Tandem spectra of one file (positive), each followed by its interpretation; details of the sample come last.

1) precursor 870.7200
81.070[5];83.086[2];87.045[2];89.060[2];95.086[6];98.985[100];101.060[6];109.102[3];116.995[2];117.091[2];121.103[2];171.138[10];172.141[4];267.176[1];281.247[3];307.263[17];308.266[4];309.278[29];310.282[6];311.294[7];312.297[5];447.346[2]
Small ions: 101.060 C5H9O2+, 95.086 C7H11+. Retention 6.8 min.

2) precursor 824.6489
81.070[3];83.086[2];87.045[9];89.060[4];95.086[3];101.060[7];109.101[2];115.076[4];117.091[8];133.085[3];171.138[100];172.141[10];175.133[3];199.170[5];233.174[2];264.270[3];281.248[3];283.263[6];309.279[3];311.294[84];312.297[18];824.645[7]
Small ions: 101.060 C5H9O2+, 87.045 C4H7O2+. Retention 6.8 min.

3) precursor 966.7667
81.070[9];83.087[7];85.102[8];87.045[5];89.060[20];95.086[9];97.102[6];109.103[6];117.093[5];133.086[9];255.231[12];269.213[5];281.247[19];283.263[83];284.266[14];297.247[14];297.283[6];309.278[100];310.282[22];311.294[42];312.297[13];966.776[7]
Small ions: 97.102 C7H13+, 95.086 C7H11+, 89.060 C4H9O2+, 87.045 C4H7O2+, 85.102 C6H13+, 81.070 C6H9+. Often a marker: 89.060 (polyethylene glycol unit); isomers are possible. Retention 6.8 min.

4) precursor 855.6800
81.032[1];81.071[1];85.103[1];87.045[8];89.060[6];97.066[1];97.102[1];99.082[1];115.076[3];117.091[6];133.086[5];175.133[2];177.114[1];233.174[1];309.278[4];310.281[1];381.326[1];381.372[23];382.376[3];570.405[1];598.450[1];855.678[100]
Ion formula probably C48H94NaO10+. The selected precursor is its M+2 isotope peak. Confidence 0.65. Retention 6.9 min.

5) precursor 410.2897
79.055[2];81.070[11] C6H9+;83.086[3];84.045[39] C4H6NO+;93.070[3];95.086[12] C7H11+;97.101[3];102.055[27] C4H8NO2+;107.086[3];109.102[8] C8H13+;121.101[4];123.117[5] C9H15+;130.050[76] C5H8NO3+;131.053[5];133.101[3];135.117[2];148.060[100] C5H10NO4+;149.064[6];161.132[3];245.226[5] C18H29+;263.237[6] C18H31O+;410.289[3] precursor
Ion C23H40NO5+, likely [M+H]+ of C23H39NO5; structure open. Class: Carboxylic acids and derivatives. Confidence 0.98. Retention 6.9 min.

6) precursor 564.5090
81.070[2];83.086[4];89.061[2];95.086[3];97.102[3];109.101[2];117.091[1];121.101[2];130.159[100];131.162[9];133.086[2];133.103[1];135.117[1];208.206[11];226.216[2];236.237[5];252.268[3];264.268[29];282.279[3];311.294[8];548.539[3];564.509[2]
Ranked ion formulas (unconfirmed): C34H66N3O3+ (87% of fragment height); C32H71NO4P+ (82% of fragment height). Small ions: 130.159 C8H20N+. Retention 7.0 min.

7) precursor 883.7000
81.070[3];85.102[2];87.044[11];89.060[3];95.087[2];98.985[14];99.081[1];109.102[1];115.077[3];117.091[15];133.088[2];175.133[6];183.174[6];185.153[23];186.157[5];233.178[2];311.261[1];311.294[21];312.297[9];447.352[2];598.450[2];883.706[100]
Small ions: 109.102 C8H13+, 99.081 C6H11O+, 89.060 C4H9O2+, 87.044 C4H7O2+, 81.070 C6H9+. Retention 7.0 min.

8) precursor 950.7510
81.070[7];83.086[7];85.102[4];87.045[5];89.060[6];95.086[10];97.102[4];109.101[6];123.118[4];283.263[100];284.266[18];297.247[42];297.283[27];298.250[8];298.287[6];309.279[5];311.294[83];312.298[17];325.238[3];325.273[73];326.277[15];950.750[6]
Small ions: 109.101 C8H13+, 95.086 C7H11+, 89.060 C4H9O2+, 83.086 C6H11+, 81.070 C6H9+. Retention 7.2 min.

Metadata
Organism: Homo sapiens
Acquired on: Q Exactive
Preparation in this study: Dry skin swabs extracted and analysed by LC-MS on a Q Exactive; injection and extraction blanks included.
Time: 14 days since placement
Clinical group: post rupture
Material: skin swab, left hip (dry swab)
Title: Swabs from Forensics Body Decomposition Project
